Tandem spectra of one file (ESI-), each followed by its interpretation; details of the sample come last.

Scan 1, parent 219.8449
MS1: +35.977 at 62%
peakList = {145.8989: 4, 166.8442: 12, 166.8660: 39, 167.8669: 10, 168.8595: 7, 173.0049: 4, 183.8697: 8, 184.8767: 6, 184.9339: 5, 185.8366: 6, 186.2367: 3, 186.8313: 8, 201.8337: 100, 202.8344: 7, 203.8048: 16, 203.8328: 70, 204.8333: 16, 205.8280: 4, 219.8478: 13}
Reads as inorganic or metal-containing ion. Estimated probability 0.80. Eluted at 16.9 min. Collision energy 15.

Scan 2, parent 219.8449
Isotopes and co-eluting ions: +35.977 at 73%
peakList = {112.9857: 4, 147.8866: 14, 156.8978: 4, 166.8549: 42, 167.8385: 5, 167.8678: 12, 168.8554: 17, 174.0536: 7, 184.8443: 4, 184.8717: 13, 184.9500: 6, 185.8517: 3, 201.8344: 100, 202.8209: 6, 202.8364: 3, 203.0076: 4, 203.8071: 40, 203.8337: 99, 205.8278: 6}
Reads as inorganic or metal-containing ion. Estimated probability 0.80. Eluted at 17.3 min. Collision energy 15.

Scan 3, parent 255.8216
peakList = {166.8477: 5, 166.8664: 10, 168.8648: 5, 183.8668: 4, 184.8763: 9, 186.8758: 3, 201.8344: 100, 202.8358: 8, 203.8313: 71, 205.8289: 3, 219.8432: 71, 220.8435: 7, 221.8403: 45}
Reads as inorganic or metal-containing ion. Estimated probability 0.80. Eluted at 17.4 min. Collision energy 18.

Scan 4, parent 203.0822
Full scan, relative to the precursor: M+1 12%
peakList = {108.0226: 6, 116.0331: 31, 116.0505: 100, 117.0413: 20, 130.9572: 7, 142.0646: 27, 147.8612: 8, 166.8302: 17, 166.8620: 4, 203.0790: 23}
Tentatively Tryptophan, NC(Cc1c[nH]c2ccccc12)C(=O)O (C11H12N2O2, [M-H]-). Estimated probability 0.61. Eluted at 16.8 min. Collision energy 14.
Possible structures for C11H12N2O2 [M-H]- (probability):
- Tryptophan, NC(Cc1c[nH]c2ccccc12)C(=O)O 61%
- not listed 39%
Peak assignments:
- 116.0505: C8H6N- loss of C3H5NO2
- 142.0646: C10H8N- loss of CH3NO2
- 203.0790: precursor

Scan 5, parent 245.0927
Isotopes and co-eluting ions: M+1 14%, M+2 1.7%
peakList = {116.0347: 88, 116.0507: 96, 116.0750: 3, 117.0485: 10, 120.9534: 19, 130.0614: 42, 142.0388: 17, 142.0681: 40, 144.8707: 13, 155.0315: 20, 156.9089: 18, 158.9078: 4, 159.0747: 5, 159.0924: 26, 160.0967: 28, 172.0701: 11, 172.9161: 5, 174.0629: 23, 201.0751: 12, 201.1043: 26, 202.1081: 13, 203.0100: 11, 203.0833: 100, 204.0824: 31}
C13H13N2O3-; most likely C13H14N2O3 as [M-H]-. No structure assigned. Eluted at 17.3 min. Collision energy 17.

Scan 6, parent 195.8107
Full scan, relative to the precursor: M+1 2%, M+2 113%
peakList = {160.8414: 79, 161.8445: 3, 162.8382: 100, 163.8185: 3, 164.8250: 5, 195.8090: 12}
Reads as inorganic or metal-containing ion. Estimated probability 0.80. Eluted at 17.6 min. Collision energy 13.2.

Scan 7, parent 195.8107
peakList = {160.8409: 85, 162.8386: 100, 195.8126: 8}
Reads as inorganic or metal-containing ion. Estimated probability 0.80. Eluted at 17.0 min. Collision energy 13.2.

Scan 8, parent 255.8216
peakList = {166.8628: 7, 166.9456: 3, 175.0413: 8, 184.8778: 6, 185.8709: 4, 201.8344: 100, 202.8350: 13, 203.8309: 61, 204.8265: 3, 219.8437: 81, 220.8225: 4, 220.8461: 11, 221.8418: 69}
Reads as inorganic or metal-containing ion. Estimated probability 0.80. Eluted at 17.2 min. Collision energy 18.

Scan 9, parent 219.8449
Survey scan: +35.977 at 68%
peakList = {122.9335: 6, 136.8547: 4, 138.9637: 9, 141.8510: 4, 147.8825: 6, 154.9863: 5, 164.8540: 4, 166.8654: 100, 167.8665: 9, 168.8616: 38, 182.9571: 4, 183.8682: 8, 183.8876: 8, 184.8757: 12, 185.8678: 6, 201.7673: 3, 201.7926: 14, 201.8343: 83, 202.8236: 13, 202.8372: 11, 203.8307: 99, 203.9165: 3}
Reads as inorganic or metal-containing ion. Estimated probability 0.80. Eluted at 17.7 min. Collision energy 15.

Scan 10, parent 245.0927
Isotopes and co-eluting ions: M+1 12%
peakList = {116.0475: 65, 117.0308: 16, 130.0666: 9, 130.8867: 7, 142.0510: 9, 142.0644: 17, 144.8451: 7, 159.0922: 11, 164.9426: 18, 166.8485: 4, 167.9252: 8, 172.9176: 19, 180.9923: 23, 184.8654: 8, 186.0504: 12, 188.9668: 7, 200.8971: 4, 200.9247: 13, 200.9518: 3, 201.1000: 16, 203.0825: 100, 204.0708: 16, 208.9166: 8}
The ion is C13H13N2O3-. A better scan would help confirm this. Eluted at 17.7 min. Collision energy 17.

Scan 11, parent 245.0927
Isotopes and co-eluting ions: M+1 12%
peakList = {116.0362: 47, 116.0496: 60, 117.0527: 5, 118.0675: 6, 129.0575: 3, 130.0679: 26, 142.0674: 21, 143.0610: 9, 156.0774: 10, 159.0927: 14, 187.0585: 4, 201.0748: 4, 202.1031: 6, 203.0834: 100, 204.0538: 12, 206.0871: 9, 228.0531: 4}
The ion is C13H13N2O3-. A better scan would help confirm this. Eluted at 16.9 min. Collision energy 17.

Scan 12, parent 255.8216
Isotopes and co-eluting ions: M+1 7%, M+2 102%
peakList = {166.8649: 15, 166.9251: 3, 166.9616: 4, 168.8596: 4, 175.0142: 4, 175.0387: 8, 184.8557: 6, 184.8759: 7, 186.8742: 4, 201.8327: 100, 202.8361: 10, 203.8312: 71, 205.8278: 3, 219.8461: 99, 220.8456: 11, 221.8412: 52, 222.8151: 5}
Reads as inorganic or metal-containing ion. Estimated probability 0.80. Eluted at 17.6 min. Collision energy 18.

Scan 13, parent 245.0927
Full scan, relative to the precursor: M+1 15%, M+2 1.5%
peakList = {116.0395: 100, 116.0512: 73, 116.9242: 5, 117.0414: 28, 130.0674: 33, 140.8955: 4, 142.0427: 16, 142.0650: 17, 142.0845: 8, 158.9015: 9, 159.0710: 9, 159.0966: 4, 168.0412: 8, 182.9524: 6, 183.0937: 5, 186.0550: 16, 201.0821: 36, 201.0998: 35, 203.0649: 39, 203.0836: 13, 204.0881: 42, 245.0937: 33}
Best ion formula, uncertain: C13H13N2O3-. Eluted at 17.1 min. Collision energy 17.

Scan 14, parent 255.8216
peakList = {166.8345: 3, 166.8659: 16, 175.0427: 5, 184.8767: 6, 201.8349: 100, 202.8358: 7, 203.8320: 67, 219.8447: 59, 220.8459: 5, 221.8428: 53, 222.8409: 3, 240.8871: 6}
Reads as inorganic or metal-containing ion. Estimated probability 0.80. Eluted at 16.9 min. Collision energy 18.

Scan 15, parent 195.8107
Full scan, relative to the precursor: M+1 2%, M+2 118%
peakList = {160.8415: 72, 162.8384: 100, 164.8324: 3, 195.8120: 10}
Reads as inorganic or metal-containing ion. Estimated probability 0.80. Eluted at 17.4 min. Collision energy 13.2.

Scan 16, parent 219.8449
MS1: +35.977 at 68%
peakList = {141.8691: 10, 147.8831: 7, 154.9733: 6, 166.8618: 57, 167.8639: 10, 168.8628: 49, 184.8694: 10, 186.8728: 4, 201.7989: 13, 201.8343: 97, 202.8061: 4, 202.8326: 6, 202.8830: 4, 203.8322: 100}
Reads as inorganic or metal-containing ion. Estimated probability 0.80. Eluted at 17.1 min. Collision energy 15.

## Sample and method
Organism: Homo sapiens
Mass spectrometer: Agilent 6550 QTOF
Study design: Case-control metabolomics of follicular fluid from women undergoing IVF, comparing women with unexplained infertility to controls whose male partners had abnormal semen parameters. Samples were analysed by HILIC and reversed-phase LC-MS/MS in positive and negative modes.
Material: follicular fluid
Clinical group: unexplained infertility
Method: HILIC negative mode
Sample: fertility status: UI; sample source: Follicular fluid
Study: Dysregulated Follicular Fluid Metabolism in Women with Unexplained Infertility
